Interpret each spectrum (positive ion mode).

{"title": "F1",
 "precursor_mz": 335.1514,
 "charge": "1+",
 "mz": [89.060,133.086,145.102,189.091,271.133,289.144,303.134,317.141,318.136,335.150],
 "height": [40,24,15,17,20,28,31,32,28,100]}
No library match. Formula: undetermined. Neutral losses: H2O to 317.141. By mass alone: 145.102 C11H13+, 89.060 C4H9O2+. Commonly read as 89.060 (polyethylene glycol unit), though other structures fit. RT 273 s.

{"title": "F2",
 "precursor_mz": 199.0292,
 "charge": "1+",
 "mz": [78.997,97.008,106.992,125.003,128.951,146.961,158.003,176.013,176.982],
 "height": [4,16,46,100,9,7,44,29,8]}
Likely inorganic or metal-containing ion. This scan alone may not settle the call. Estimated probability 0.78. RT 274 s.

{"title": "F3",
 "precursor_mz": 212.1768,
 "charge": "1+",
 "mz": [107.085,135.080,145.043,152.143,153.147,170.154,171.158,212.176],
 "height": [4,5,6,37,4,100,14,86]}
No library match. Formula: undetermined. By mass alone: 170.154 C10H20NO+, 152.143 C10H18N+. RT 274 s.

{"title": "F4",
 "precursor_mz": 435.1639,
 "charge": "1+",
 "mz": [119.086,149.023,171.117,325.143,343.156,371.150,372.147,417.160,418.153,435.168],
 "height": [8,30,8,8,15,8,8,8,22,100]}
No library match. Formula: undetermined. Neutral losses: CH2O2 + H2O to 371.150. By mass alone: 171.117 C13H15+, 119.086 C9H11+. RT 275 s.

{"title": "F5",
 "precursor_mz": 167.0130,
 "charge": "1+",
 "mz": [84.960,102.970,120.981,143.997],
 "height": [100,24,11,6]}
Likely inorganic or metal-containing ion. Estimated probability 0.80. RT 277 s.

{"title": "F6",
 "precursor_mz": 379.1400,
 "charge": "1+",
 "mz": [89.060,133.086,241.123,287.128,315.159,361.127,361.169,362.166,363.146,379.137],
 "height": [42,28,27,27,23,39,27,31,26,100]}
Ion formula probably C19H23O8+. This scan alone may not settle the call. Estimated probability 0.65. RT 277 s.
Peak assignments: 379.137 C19H23O8+ (precursor); 287.128 C17H19O4+ (loss of C2H4O4); 241.123 C16H17O2+ (loss of C3H6O6); 133.086 C6H13O3+; 89.060 C4H9O2+

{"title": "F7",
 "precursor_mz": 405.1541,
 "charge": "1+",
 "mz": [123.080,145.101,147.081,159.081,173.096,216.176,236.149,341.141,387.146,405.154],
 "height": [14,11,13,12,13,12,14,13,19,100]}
Ion formula probably C21H25O8+. Estimated probability 0.71. RT 277 s.
Peak assignments: 405.154 C21H25O8+ (precursor); 387.146 C21H23O7+ (loss of H2O); 173.096 C12H13O+; 159.081 C11H11O+; 147.081 C10H11O+; 145.101 C11H13+; 123.080 C8H11O+

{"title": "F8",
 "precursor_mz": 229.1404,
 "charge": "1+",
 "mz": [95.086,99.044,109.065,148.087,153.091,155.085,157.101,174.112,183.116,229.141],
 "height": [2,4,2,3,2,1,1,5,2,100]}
Ion C10H22NaO4+, likely [M+Na]+ of C10H22O4; structure open. This ion alone may not settle the call. Estimated probability 0.77. RT 278 s.
Peak assignments: 229.141 C10H22NaO4+ (precursor); 109.065 C7H9O+ (loss of C3H13NaO3); 99.044 C5H7O2+ (loss of C5H15NaO2); 95.086 C7H11+ (loss of C3H11NaO4)

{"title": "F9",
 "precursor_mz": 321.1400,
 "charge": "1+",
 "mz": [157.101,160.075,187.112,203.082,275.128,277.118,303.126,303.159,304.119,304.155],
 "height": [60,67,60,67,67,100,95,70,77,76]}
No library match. Formula: undetermined. By mass alone: 157.101 C12H13+. RT 278 s.

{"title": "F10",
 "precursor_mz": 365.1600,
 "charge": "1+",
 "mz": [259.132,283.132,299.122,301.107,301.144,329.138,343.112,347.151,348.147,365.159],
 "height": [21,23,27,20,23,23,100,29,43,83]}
Ion formula probably C19H25O7+. This scan alone may not settle the call. Estimated probability 0.88. RT 279 s.
Peak assignments: 365.159 C19H25O7+ (precursor); 329.138 C19H21O5+ (loss of 2 H2O); 301.144 C18H21O4+ (loss of CH2O2 + H2O); 301.107 C17H17O5+ (loss of C2H8O2); 283.132 C18H19O3+ (loss of CH6O4); 259.132 C16H19O3+ (loss of C3H6O4)

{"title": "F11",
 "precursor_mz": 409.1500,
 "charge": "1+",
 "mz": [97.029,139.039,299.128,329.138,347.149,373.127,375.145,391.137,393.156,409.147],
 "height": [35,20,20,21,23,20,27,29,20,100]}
Tentatively Eurycomanone, C=C1C(O)C2(O)OCC34C(CC5C(C)=CC(=O)C(O)C5(C)C23)OC(=O)C(O)C14O (C20H24O9, [M+H]+). Estimated probability 0.57. RT 279 s.
Chance of each structure for C20H24O9 [M+H]+: Eurycomanone, C=C1C(O)C2(O)OCC34C(CC5C(C)=CC(=O)C(O)C5(C)C23)OC(=O)C(O)C14O (0.57); none of these (0.43)
Peak assignments: 409.147 C20H25O9+ (precursor); 373.127 C20H21O7+ (loss of 2 H2O); 347.149 C19H23O6+ (loss of CH2O3); 329.138 C19H21O5+ (loss of CH4O4); 299.128 C18H19O4+ (loss of C2H6O5); 139.039 C7H7O3+; 97.029 C5H5O2+

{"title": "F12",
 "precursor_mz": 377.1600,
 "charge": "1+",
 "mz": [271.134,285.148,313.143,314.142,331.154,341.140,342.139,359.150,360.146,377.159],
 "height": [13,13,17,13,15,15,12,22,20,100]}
Ion formula probably C20H25O7+. Estimated probability 0.87. RT 280 s.
Chance of each structure for C20H24O7 [M+H]+: Ailanthone, C=C1C(O)C2(O)OCC34C(CC5C(C)=CC(=O)C(O)C5(C)C23)OC(=O)CC14 (0.25); Shinjudilactone, CC1=CC(=O)C(O)C2(C)C1CC1OC(=O)CC3C(C)C4(O)C(=O)OCC13C42 (0.07); none of these (0.68)
Peak assignments: 377.159 C20H25O7+ (precursor); 359.150 C20H23O6+ (loss of H2O); 331.154 C19H23O5+ (loss of CH2O2); 313.143 C19H21O4+ (loss of CH2O2 + H2O); 285.148 C18H21O3+ (loss of C2H4O4); 271.134 C17H19O3+ (loss of C3H6O4)

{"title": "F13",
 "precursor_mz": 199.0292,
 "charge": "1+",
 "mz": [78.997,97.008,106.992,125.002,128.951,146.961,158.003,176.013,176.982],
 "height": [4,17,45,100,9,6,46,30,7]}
Likely inorganic or metal-containing ion. This scan alone may not settle the call. Estimated probability 0.78. RT 280 s.

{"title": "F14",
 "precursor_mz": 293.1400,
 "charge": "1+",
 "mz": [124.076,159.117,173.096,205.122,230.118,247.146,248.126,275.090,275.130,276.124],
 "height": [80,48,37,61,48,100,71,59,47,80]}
Probably not a sample metabolite as such: calcium adduct ion, CaC13H23N3O2+. Estimated probability 0.52. RT 281 s.

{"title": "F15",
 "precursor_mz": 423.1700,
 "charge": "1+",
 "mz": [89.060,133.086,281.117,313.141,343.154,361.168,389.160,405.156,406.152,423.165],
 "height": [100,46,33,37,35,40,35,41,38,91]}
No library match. Formula: undetermined. By mass alone: 133.086 C6H13O3+, 89.060 C4H9O2+. Commonly read as 133.086 (polyethylene glycol unit), 89.060 (polyethylene glycol unit), though other structures fit. RT 282 s.

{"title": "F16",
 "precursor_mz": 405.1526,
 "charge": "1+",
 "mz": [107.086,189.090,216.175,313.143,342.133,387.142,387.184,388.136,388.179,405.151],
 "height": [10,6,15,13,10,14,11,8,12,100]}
Ion formula probably C19H26NaO8+. This scan alone may not settle the call. Estimated probability 0.80. RT 283 s.
Peak assignments: 405.151 C19H26NaO8+ (precursor); 387.142 C19H24NaO7+ (loss of H2O); 313.143 C19H21O4+ (loss of H5NaO4); 107.086 C8H11+

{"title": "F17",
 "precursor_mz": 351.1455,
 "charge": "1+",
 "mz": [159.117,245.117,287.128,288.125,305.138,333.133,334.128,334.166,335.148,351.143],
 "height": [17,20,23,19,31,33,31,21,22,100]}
Ion C18H23O7+, likely [M+H]+ of C18H22O7; structure open. Estimated probability 0.80. RT 283 s.
Chance of each structure for C18H22O7 [M+H]+: CCc1oc(=O)cc2c1CC1OC(=O)C3(C)C(O)C(O)C(O)C2(C)C13 (0.10); none of these (0.90)
Peak assignments: 351.143 C18H23O7+ (precursor); 333.133 C18H21O6+ (loss of H2O); 305.138 C17H21O5+ (loss of CH2O2); 287.128 C17H19O4+ (loss of CH2O2 + H2O); 245.117 C15H17O3+ (loss of C3H6O4); 159.117 C12H15+ (loss of C6H8O7)

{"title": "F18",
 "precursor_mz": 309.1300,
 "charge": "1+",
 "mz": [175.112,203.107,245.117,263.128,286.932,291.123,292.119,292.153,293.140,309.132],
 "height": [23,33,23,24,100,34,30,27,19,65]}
Ion formula probably C14H22NaO6+. This spectrum alone may not be enough to confirm it. RT 283 s.

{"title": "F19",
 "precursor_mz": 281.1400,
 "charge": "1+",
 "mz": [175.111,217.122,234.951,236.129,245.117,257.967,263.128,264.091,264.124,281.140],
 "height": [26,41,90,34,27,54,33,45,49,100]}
Ion formula probably C15H21O5+. Estimated probability 0.79. RT 284 s.
Peak assignments: 281.140 C15H21O5+ (precursor); 263.128 C15H19O4+ (loss of H2O); 245.117 C15H17O3+ (loss of 2 H2O); 217.122 C14H17O2+ (loss of CH2O2 + H2O); 175.111 C12H15O+ (loss of C3H6O4)

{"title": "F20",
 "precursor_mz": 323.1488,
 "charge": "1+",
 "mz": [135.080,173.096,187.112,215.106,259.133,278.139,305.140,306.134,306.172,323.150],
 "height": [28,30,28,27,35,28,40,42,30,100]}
Ion C17H23O6+, likely [M+H]+ of C17H22O6; structure open. Estimated probability 0.84. RT 284 s.
Chance of each structure for C17H22O6 [M+H]+: CC1CC2OC(=O)C3(C)C2C(OC3(C)O)C2(C)C(=O)C3OC3C12 (0.06); Manginoid F, CC12CC34CC5(OC3(O1)C1(O)COC(C1)C4=O)C2CCC5(C)O (0.06); none of these (0.88)
Peak assignments: 323.150 C17H23O6+ (precursor); 259.133 C16H19O3+ (loss of CH2O2 + H2O); 215.106 C14H15O2+ (loss of C3H8O4); 187.112 C13H15O+ (loss of C4H8O5); 173.096 C12H13O+ (loss of C5H10O5); 135.080 C9H11O+ (loss of C8H12O5)

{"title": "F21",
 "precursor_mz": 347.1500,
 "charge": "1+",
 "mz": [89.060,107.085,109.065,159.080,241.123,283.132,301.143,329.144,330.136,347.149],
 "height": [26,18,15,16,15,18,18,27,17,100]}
Ion formula probably C19H23O6+. Possibly formed in the source. Estimated probability 0.85. RT 285 s.
Peak assignments: 347.149 C19H23O6+ (precursor); 301.143 C18H21O4+ (loss of CH2O2); 283.132 C18H19O3+ (loss of CH2O2 + H2O); 241.123 C16H17O2+ (loss of C3H6O4); 159.080 C11H11O+ (loss of C8H12O5); 109.065 C7H9O+; 107.085 C8H11+; 89.060 C4H9O2+

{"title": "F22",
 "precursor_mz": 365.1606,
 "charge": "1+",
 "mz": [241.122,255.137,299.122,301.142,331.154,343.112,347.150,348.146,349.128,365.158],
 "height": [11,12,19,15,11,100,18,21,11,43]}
Ion formula probably C19H25O7+. RT 286 s.

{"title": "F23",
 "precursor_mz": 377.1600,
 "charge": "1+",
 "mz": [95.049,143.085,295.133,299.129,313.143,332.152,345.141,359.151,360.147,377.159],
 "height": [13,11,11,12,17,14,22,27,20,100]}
Ion formula probably C20H25O7+. Estimated probability 0.63. RT 286 s.
Chance of each structure for C20H24O7 [M+H]+: Shinjudilactone, CC1=CC(=O)C(O)C2(C)C1CC1OC(=O)CC3C(C)C4(O)C(=O)OCC13C42 (0.09); Fibaruretin B, CC12CC(c3ccoc3)OC(=O)C1CCC1(C)C2CC2OC(=O)C1(O)C2O (0.03); none of these (0.88)
Peak assignments: 377.159 C20H25O7+ (precursor); 313.143 C19H21O4+ (loss of CH2O2 + H2O); 299.129 C18H19O4+ (loss of C2H6O3); 295.133 C19H19O3+ (loss of CH6O4); 143.085 C11H11+; 95.049 C6H7O+

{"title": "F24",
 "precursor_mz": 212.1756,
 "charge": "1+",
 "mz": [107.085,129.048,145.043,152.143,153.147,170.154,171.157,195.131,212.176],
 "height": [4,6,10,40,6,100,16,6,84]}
Ion formula probably C11H22N3O+. This scan alone may not settle the call. Estimated probability 0.74. RT 286 s.
Peak assignments: 212.176 C11H22N3O+ (precursor); 170.154 C10H20NO+ (loss of CH2N2); 152.143 C10H18N+ (loss of CH4N2O); 107.085 C8H11+ (loss of C3H11N3O)

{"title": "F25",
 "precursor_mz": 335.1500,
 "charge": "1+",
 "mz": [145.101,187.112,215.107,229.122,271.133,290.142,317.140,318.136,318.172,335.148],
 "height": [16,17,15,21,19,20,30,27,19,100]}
Ion formula probably C18H23O6+. Estimated probability 0.74. RT 287 s.
Peak assignments: 335.148 C18H23O6+ (precursor); 317.140 C18H21O5+ (loss of H2O); 271.133 C17H19O3+ (loss of CH2O2 + H2O); 229.122 C15H17O2+ (loss of C3H6O4); 215.107 C14H15O2+ (loss of C4H8O4); 187.112 C13H15O+ (loss of C5H8O5); 145.101 C11H13+ (loss of C7H10O6)

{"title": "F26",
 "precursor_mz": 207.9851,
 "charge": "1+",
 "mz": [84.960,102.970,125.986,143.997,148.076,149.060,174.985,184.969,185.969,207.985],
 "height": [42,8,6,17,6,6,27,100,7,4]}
Likely inorganic or metal-containing ion. Estimated probability 0.80. RT 287 s.

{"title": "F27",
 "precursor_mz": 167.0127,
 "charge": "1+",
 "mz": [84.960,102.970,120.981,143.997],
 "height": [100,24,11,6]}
Likely inorganic or metal-containing ion. Estimated probability 0.80. RT 288 s.

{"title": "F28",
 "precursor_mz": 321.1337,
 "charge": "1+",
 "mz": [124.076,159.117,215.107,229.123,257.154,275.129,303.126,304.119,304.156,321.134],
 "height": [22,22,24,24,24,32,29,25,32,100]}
Ion formula probably C17H21O6+. Estimated probability 0.79. RT 288 s.
Peak assignments: 321.134 C17H21O6+ (precursor); 275.129 C16H19O4+ (loss of CH2O2); 229.123 C15H17O2+ (loss of C2H4O4); 215.107 C14H15O2+ (loss of C3H6O4); 159.117 C12H15+ (loss of C5H6O6)

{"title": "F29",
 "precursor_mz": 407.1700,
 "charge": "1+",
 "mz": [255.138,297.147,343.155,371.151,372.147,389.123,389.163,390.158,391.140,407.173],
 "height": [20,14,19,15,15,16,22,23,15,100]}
Ion formula probably C21H27O8+. Estimated probability 0.75. RT 289 s.
Peak assignments: 407.173 C21H27O8+ (precursor); 391.140 C20H23O8+ (loss of CH4); 371.151 C21H23O6+ (loss of 2 H2O); 343.155 C20H23O5+ (loss of CH2O2 + H2O); 255.138 C17H19O2+ (loss of C4H8O6)

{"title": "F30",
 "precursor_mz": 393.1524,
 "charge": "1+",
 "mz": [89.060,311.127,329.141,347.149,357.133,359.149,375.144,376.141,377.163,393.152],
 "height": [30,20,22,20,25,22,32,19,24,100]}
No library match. Candidate ion formulas, none certain: C20H25O8+, score 0.63; C14H26N4O7P+, score 0.27. The first would be C20H24O8 as [M+H]+. If C20H25O8+: peaks explained: 375.144 C20H23O7+, 357.133 C20H21O6+, 347.149 C19H23O6+, 311.127 C19H19O4+, 89.060 C4H9O2+. Neutral losses: CH2O2 to 347.149. RT 290 s.

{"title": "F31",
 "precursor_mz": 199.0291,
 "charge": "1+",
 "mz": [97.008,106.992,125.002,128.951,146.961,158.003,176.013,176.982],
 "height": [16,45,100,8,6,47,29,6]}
Likely inorganic or metal-containing ion. This scan alone may not settle the call. Estimated probability 0.78. RT 291 s.

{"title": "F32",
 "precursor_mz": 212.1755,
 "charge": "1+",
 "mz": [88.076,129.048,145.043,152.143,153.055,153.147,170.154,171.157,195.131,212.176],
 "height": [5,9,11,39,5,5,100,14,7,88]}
Ion formula probably C11H22N3O+. This scan alone may not settle the call. Estimated probability 0.74. RT 292 s.
Peak assignments: 212.176 C11H22N3O+ (precursor); 170.154 C10H20NO+ (loss of CH2N2); 152.143 C10H18N+ (loss of CH4N2O); 88.076 C4H10NO+ (loss of C7H12N2)

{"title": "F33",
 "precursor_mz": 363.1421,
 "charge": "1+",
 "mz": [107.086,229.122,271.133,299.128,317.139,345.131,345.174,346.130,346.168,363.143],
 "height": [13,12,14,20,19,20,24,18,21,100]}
Ion C19H23O7+, likely [M+H]+ of C19H22O7; structure open. Estimated probability 0.93. RT 292 s.
Chance of each structure for C19H22O7 [M+H]+: Nagilactone C, CC(C)c1oc(=O)cc2c1C(O)C1OC(=O)C3(C)C(O)C4OC4C2(C)C13 (0.17); none of these (0.83)
Peak assignments: 363.143 C19H23O7+ (precursor); 317.139 C18H21O5+ (loss of CH2O2); 299.128 C18H19O4+ (loss of CH2O2 + H2O); 271.133 C17H19O3+ (loss of C2H4O4); 229.122 C15H17O2+ (loss of C4H6O5); 107.086 C8H11+

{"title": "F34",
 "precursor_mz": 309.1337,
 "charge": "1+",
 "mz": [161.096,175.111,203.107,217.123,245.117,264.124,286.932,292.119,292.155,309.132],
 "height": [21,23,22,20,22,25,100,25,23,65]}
Ion C16H21O6+, likely [M+H]+ of C16H20O6; structure open. This scan alone may not settle the call. Estimated probability 0.76. RT 294 s.
Peak assignments: 309.132 C16H21O6+ (precursor); 245.117 C15H17O3+ (loss of CH2O2 + H2O); 217.123 C14H17O2+ (loss of C2H4O4); 203.107 C13H15O2+ (loss of C3H6O4); 175.111 C12H15O+ (loss of C4H6O5); 161.096 C11H13O+ (loss of C5H8O5)

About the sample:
Source given for the study: environmental samples
MS platform: Q Exactive
Preparation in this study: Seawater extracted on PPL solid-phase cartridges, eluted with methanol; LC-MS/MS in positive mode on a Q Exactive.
Sample metadata: method: positive mode; material: seawater dissolved organic matter; extract: PPL solid-phase extraction
Study: Marine DOM Hawaii K-Bay Survey
Tags: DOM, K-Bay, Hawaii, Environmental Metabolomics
